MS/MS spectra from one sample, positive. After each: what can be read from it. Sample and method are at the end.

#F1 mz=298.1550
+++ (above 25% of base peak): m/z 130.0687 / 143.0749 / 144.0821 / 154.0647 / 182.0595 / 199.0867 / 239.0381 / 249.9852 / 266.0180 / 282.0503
Best ion formula, uncertain: C17H20N3O2+. Much of the strong signal is not assigned to this ion. It comes off at 17.9 min.

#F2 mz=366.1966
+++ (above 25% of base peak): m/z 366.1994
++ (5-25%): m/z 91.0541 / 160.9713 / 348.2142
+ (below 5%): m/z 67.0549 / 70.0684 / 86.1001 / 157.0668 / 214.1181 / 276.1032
Fragments with one fitting formula: 91.0541 C7H7+, 67.0549 C5H7+. Often a marker: 91.0541 (benzyl or tropylium); isomers are possible. It comes off at 17.9 min.

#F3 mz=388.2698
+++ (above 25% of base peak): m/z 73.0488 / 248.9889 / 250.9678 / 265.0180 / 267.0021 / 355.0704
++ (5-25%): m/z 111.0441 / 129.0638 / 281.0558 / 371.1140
Likely siloxane background ion. (p = 0.95). It comes off at 17.9 min.

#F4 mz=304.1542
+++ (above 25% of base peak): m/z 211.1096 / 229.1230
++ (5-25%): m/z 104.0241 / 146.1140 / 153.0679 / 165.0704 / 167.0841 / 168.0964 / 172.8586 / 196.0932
Losses from the precursor: C2H5NO2 to 229.1230. It comes off at 18.0 min.

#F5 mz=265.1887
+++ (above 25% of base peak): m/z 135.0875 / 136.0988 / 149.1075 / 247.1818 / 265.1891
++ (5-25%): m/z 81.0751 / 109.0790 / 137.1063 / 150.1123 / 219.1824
Fragments with one fitting formula: 150.1123 C6H16NO3+. It comes off at 18.0 min.

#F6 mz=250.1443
+++ (above 25% of base peak): m/z 120.0820 / 250.1404
++ (5-25%): m/z 57.0733 / 80.0522 / 93.0667 / 94.0598 / 103.0579 / 107.0909 / 166.0892 / 188.9011
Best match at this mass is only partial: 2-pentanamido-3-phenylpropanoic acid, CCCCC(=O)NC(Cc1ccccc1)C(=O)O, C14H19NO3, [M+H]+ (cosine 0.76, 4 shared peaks). Ranked ion formulas (unconfirmed): C14H20NO3+ (score 0.09, explains 25%). Fragments with one fitting formula: 120.0820 C8H10N+. Often a marker: 120.0820 (phenylalanine immonium); isomers are possible. It comes off at 18.0 min.

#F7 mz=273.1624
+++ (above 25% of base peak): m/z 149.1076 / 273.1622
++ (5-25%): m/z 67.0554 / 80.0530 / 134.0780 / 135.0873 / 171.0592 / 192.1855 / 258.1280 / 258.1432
Fragments with one fitting formula: 67.0554 C5H7+. It comes off at 18.0 min.

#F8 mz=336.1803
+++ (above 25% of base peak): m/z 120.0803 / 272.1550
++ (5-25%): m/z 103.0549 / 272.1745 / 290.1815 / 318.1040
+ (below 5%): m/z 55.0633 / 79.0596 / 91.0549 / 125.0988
Ion C18H26NO5+, likely [M+H]+ of C18H25NO5; structure open. Class: Carboxylic acids and derivatives. This scan alone may not settle the call. (p = 0.91). It comes off at 18.0 min.
Ranked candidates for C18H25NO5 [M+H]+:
  9-[[(1S)-1-carboxy-2-phenylethyl]amino]-9-oxononanoic acid, O=C(O)CCCCCCCC(=O)NC(Cc1ccccc1)C(=O)O (in silico): 0.19
  something else: 0.81
Assigned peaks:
  120.0803: C8H10N+
  103.0549: C8H7+

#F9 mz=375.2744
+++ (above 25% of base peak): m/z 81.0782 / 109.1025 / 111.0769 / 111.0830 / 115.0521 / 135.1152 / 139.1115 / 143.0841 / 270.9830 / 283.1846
Fragments with one fitting formula: 109.1025 C8H13+. It comes off at 18.0 min.

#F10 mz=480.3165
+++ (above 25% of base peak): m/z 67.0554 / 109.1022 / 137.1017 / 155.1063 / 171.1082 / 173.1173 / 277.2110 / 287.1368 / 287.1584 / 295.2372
Composition C23H46NO9+; not identified further. This scan alone may not settle the call. It comes off at 18.0 min.

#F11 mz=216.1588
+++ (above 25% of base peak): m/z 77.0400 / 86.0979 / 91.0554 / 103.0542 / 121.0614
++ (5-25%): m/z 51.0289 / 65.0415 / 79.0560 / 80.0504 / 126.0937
Composition C11H22NO3+; not identified further. This scan alone may not settle the call. It comes off at 18.1 min.

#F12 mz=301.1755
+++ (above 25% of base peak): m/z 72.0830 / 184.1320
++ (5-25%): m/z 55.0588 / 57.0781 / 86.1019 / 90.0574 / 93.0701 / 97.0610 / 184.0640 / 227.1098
Best ion formula, uncertain: C14H25N2O5+. The call may need more than this one scan. It comes off at 18.1 min.

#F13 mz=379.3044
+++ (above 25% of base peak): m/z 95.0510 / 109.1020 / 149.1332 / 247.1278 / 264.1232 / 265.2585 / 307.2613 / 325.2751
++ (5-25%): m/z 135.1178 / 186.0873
Losses from the precursor: 3 H2O to 325.2751. Fragments with one fitting formula: 149.1332 C11H17+, 135.1178 C10H15+, 109.1020 C8H13+. It comes off at 18.1 min.

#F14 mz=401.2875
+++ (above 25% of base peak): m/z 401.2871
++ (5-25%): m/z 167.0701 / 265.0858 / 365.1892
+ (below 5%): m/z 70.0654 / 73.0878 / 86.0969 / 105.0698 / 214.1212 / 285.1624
Fragments with one fitting formula: 105.0698 C8H9+, 86.0969 C5H12N+, 70.0654 C4H8N+. Often a marker: 86.0969 (leucine or isoleucine immonium), 70.0654 (proline immonium); isomers are possible. It comes off at 18.1 min.

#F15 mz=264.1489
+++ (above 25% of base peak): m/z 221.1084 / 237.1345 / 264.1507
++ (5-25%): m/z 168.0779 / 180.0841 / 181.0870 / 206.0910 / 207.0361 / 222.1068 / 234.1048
Best ion formula, uncertain: C17H18N3+. This scan alone may not settle the call. It comes off at 18.1 min.

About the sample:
Source given for the study: vinegar
MS platform: Agilent 5977B,  TripleTOF5600
Run details: material: commercial vinegar
Study: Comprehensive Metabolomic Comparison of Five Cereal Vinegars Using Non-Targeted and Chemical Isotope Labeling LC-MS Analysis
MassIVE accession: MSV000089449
